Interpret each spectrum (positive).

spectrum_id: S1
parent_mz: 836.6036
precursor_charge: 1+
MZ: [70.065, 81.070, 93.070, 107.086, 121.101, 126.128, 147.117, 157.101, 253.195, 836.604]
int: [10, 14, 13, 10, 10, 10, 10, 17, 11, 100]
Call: Fragments with one fitting formula: 157.101 C12H13+, 147.117 C11H15+, 126.128 C8H16N+, 121.101 C9H13+, 107.086 C8H11+, 93.070 C7H9+, 81.070 C6H9+, 70.065 C4H8N+. Commonly read as 70.065 (proline immonium), though other structures fit. tR 10.2 min.

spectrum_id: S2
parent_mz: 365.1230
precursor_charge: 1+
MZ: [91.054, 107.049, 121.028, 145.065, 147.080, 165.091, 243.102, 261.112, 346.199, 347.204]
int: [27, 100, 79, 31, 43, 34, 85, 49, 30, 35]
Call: Formula candidates: C18H21O8+, score 0.84. Assuming C18H21O8+: assigned ions: 261.112 C15H17O4+, 243.102 C15H15O3+, 165.091 C10H13O2+, 147.080 C10H11O+, 145.065 C10H9O+, 121.028 C7H5O2+, 107.049 C7H7O+, 91.054 C7H7+. tR 9.8 min.

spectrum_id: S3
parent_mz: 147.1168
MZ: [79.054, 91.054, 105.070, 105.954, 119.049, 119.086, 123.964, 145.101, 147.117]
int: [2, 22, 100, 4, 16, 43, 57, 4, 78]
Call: Best ion formula, uncertain: C11H15+. tR 10.0 min.
Assigned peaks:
  91.054 C7H7+ loss of C4H8
  105.070 C8H9+ loss of C3H6
  119.086 C9H11+ loss of C2H4
  147.117 precursor

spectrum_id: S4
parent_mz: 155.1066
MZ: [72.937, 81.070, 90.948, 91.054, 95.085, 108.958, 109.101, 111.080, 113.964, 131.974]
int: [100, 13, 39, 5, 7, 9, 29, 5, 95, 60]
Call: Ion C9H15O2+, likely [M+H]+ of C9H14O2; structure open. Much of the strong signal is not assigned to this ion. tR 9.9 min.

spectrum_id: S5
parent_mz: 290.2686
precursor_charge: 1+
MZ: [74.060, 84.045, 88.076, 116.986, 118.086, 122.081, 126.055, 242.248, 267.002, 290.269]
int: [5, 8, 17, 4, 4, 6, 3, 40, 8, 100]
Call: Best ion formula, uncertain: C16H36NO3+. tR 9.5 min.
Assigned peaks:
  74.060 C3H8NO+
  84.045 C4H6NO+
  88.076 C4H10NO+
  118.086 C5H12NO2+
  122.081 C4H12NO3+
  242.248 C15H32NO+ loss of CH4O2
  290.269 precursor

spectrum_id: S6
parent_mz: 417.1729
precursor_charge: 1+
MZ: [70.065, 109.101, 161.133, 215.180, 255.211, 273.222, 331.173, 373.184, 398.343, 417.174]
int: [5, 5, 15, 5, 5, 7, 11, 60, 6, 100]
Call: Best ion formula, uncertain: C17H30NaO10+. tR 10.5 min.
Assigned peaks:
  109.101 C8H13+
  161.133 C12H17+
  331.173 C14H28NaO7+ loss of C3H2O3
  373.184 C16H30NaO8+ loss of CO2
  417.174 precursor

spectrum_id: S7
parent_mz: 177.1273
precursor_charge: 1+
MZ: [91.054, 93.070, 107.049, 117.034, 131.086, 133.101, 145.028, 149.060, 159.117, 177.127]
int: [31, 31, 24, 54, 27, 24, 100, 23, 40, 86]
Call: Ion formula C12H17O+; adduct and structure open. tR 9.7 min.
Assigned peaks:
  91.054 C7H7+ loss of C5H10O
  93.070 C7H9+ loss of C5H8O
  107.049 C7H7O+ loss of C5H10
  131.086 C10H11+ loss of C2H6O
  133.101 C10H13+ loss of C2H4O
  159.117 C12H15+ loss of H2O
  177.127 precursor

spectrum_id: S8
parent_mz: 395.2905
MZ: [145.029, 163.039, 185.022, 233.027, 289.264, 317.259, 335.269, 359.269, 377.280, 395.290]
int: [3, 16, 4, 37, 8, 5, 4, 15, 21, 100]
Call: Best ion formula, uncertain: C22H39N2O4+. tR 9.4 min.
Assigned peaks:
  145.029 C9H5O2+
  163.039 C9H7O3+
  289.264 C19H33N2+
  317.259 C20H33N2O+ loss of C2H6O3
  335.269 C20H35N2O2+ loss of C2H4O2
  359.269 C22H35N2O2+ loss of 2 H2O
  377.280 C22H37N2O3+ loss of H2O
  395.290 precursor

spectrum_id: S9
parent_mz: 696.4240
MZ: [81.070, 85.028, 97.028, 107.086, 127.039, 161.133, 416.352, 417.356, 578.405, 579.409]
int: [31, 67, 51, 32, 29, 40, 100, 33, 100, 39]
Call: Fragments with one fitting formula: 161.133 C12H17+, 127.039 C6H7O3+, 107.086 C8H11+, 97.028 C5H5O2+, 85.028 C4H5O2+, 81.070 C6H9+. tR 9.4 min.

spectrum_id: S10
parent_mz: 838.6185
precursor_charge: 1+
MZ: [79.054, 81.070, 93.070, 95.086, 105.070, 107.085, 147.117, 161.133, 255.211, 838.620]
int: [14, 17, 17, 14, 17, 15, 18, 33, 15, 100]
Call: Fragments with one fitting formula: 161.133 C12H17+, 147.117 C11H15+, 107.085 C8H11+, 105.070 C8H9+, 95.086 C7H11+, 93.070 C7H9+, 81.070 C6H9+, 79.054 C6H7+. tR 10.3 min.

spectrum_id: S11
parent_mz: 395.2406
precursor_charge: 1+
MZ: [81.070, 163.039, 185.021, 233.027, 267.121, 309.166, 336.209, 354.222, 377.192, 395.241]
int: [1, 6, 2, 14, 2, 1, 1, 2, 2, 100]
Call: Fragments with one fitting formula: 81.070 C6H9+. tR 9.9 min.

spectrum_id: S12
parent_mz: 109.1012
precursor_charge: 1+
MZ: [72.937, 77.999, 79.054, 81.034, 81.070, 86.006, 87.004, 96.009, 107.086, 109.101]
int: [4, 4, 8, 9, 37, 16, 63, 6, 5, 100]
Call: Ion formula C8H13+; adduct and structure open. tR 9.8 min.

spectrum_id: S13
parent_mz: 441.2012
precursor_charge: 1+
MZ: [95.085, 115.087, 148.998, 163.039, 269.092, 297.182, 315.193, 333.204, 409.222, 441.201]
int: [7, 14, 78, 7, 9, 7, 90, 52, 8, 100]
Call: Best ion formula, uncertain: C24H29N2O6+. This spectrum alone may not be enough to confirm it. tR 10.6 min.

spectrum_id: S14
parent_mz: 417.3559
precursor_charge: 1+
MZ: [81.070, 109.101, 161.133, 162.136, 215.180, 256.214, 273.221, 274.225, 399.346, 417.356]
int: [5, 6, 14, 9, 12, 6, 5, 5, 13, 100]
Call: Tentatively Tomatidine, CC1CCC2(NC1)OC1CC3C4CCC5CC(O)CCC5(C)C4CCC3(C)C1C2C (C27H45NO2, [M+H]+). The selected precursor is its M+1 isotope peak. tR 9.5 min.

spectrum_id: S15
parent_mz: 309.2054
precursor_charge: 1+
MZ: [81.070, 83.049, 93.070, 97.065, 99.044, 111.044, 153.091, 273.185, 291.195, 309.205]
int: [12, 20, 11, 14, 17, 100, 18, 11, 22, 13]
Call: A weak lead: FA 18:4;O2, C18H28O4, [M+H]+. tR 10.2 min.
Assigned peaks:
  81.070 C6H9+
  83.049 C5H7O+
  93.070 C7H9+
  97.065 C6H9O+
  99.044 C5H7O2+
  111.044 C6H7O2+
  153.091 C9H13O2+
  273.185 C18H25O2+ loss of 2 H2O
  291.195 C18H27O3+ loss of H2O
  309.205 precursor

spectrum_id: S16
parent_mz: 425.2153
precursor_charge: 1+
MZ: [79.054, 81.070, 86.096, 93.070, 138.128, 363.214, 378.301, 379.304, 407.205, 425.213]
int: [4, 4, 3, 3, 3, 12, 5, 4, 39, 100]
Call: Ion C20H34NaO8+, likely [M+Na]+ of C20H34O8; structure open. tR 10.1 min.
Assigned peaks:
  79.054 C6H7+
  81.070 C6H9+
  93.070 C7H9+
  363.214 C19H32NaO5+ loss of CH2O3
  407.205 C20H32NaO7+ loss of H2O
  425.213 precursor

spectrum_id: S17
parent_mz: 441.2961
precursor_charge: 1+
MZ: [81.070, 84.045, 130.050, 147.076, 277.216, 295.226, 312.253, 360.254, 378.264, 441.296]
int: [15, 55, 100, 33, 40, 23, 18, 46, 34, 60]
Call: Ion C23H41N2O6+, likely [M+H]+ of C23H40N2O6; structure open. Likely class: Carboxylic acids and derivatives. tR 9.6 min.
Assigned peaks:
  81.070 C6H9+
  84.045 C4H6NO+
  130.050 C5H8NO3+
  147.076 C5H11N2O3+
  277.216 C18H29O2+
  295.226 C18H31O3+
  312.253 C18H34NO3+
  360.254 C22H34NO3+ loss of CH7NO3
  378.264 C22H36NO4+ loss of CH5NO2
  441.296 precursor

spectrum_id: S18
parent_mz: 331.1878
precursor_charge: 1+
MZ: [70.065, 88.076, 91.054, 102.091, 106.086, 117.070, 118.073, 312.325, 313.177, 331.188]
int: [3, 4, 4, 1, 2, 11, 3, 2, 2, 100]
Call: Mass differences fit H2O to 313.177. Fragments with one fitting formula: 117.070 C9H9+, 106.086 C4H12NO2+, 102.091 C5H12NO+, 91.054 C7H7+, 88.076 C4H10NO+, 70.065 C4H8N+. Commonly read as 91.054 (benzyl or tropylium), 70.065 (proline immonium), though other structures fit. tR 10.5 min.

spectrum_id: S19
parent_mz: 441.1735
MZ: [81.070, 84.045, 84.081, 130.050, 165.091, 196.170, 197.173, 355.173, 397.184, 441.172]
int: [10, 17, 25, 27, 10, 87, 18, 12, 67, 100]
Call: Mass differences fit CO2 to 397.184, C3H2O3 to 355.173. Fragments with one fitting formula: 130.050 C5H8NO3+, 84.081 C5H10N+, 84.045 C4H6NO+, 81.070 C6H9+. Commonly read as 84.081 (lysine or pipecolate immonium), 84.045 (glutamate or glutamine fragment), though other structures fit. tR 9.4 min.

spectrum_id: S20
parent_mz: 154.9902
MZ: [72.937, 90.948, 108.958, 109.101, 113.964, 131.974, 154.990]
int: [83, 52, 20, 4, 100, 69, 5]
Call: Reads as inorganic or metal-containing ion. tR 9.7 min.

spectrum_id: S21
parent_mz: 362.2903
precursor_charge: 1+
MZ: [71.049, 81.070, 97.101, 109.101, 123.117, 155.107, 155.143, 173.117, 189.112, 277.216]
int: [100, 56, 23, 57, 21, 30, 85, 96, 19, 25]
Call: A weak lead: FA 19:1;O3, C19H36O5, [M+NH4]+. tR 10.6 min.
Assigned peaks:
  71.049 C4H7O+
  81.070 C6H9+
  97.101 C7H13+
  109.101 C8H13+
  123.117 C9H15+
  155.107 C9H15O2+
  155.143 C10H19O+
  173.117 C9H17O3+
  189.112 C9H17O4+
  277.216 C18H29O2+ loss of CH11NO3

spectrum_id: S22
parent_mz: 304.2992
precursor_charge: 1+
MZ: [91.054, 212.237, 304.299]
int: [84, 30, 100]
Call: Benzododecinium, CCCCCCCCCCCC[N+](C)(C)Cc1ccccc1 or a close isomer (C21H38N, [M]+). Likely class: Benzene and substituted derivatives. tR 10.2 min.
Assigned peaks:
  91.054 C7H7+
  212.237 C14H30N+ loss of C7H8
  304.299 precursor
Structure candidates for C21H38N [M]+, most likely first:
  Benzododecinium, CCCCCCCCCCCC[N+](C)(C)Cc1ccccc1 97%
  not listed 3%

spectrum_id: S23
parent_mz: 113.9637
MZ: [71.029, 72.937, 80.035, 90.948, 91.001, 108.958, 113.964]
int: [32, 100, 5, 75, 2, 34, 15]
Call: Likely iron adduct ion: FeC2H4NO+. tR 10.2 min.

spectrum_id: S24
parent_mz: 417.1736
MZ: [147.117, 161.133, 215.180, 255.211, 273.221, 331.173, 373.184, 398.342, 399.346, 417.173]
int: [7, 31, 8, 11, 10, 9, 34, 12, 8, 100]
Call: Mass differences fit CO2 to 373.184, C3H2O3 to 331.173. Fragments with one fitting formula: 161.133 C12H17+, 147.117 C11H15+. tR 9.6 min.

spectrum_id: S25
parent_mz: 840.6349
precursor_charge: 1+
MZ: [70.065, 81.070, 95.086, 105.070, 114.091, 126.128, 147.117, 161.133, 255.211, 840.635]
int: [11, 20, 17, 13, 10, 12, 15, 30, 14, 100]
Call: Fragments with one fitting formula: 161.133 C12H17+, 147.117 C11H15+, 126.128 C8H16N+, 114.091 C6H12NO+, 105.070 C8H9+, 95.086 C7H11+, 81.070 C6H9+, 70.065 C4H8N+. Commonly read as 70.065 (proline immonium), though other structures fit. tR 10.5 min.

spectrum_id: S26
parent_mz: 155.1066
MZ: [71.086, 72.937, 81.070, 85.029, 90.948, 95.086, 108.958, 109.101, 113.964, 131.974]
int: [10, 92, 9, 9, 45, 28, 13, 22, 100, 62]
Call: Ion C9H15O2+, likely [M+H]+ of C9H14O2; structure open. Much of the strong signal is not assigned to this ion. tR 10.5 min.

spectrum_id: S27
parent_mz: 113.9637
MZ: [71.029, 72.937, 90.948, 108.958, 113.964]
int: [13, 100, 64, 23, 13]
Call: Likely iron adduct ion: FeC2H4NO+. tR 9.6 min.

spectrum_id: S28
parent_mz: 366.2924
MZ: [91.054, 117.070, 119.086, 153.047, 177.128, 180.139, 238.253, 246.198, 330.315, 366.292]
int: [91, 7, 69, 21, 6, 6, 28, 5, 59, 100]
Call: Ion C23H41ClN+, likely [M+H]+ of C23H40ClN; structure open. Likely class: Benzene and substituted derivatives. tR 10.5 min.
Assigned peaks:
  91.054 C7H7+
  117.070 C9H9+
  119.086 C9H11+
  153.047 C9H10Cl+
  238.253 C16H32N+
  246.198 C14H29ClN+
  330.315 C23H40N+ loss of HCl
  366.292 precursor

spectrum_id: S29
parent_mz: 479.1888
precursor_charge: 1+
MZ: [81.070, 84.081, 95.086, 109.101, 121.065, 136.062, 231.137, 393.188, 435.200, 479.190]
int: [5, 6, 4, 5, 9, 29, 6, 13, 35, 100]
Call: Mass differences fit CO2 to 435.200, C3H2O3 to 393.188. Fragments with one fitting formula: 136.062 C5H6N5+, 121.065 C8H9O+, 109.101 C8H13+, 95.086 C7H11+, 84.081 C5H10N+, 81.070 C6H9+. Commonly read as 136.062 (protonated adenine), 84.081 (lysine or pipecolate immonium), though other structures fit. tR 9.7 min.

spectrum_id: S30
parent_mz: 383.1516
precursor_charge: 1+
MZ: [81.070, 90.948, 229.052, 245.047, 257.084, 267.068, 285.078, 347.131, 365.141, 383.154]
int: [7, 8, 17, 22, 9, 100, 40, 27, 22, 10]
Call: Likely iron adduct ion: FeC18H31O5+. tR 9.7 min.

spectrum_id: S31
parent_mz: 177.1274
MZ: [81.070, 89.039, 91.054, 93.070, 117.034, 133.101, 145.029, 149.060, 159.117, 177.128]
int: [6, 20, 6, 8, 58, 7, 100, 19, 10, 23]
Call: Ion formula C12H17O+; adduct and structure open. Much of the strong signal is not assigned to this ion. tR 10.4 min.

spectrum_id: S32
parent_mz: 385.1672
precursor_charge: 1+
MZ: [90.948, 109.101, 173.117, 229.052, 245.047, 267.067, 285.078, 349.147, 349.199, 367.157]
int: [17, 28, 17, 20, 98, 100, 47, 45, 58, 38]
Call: Likely iron adduct ion: FeC18H33O5+. tR 10.0 min.

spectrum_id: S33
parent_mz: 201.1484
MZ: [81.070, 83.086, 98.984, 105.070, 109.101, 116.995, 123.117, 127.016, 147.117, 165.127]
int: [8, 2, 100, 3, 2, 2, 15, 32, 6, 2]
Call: Ion formula C11H21O3+; adduct and structure open. A better scan would help confirm this. Much of the strong signal is not assigned to this ion. tR 10.0 min.

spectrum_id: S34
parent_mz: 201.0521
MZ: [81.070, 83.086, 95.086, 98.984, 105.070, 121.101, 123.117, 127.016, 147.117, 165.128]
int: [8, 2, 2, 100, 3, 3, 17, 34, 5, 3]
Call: Ion C5H14O6P+, likely [M+H]+ of C5H13O6P; structure open. This spectrum alone may not be enough to confirm it. tR 10.0 min.
Assigned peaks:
  98.984 H4O4P+
  127.016 C2H8O4P+ loss of C3H6O2
Structure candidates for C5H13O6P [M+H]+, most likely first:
  2,3-dihydroxypropyl ethyl hydrogen phosphate, CCOP(=O)(O)OCC(O)CO 28%
  1,3-dihydroxypropan-2-yl ethyl hydrogen phosphate, CCOP(=O)(O)OC(CO)CO 14%
  not listed 58%

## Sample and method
Organism: Solanum lycopersicum
Acquired on: Q Exactive
Method: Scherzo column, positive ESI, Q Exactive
Material: Seedling
Extract: methanol-water (1:1)
Time: 24h
Study: Tomato Endophyte Positive Mode
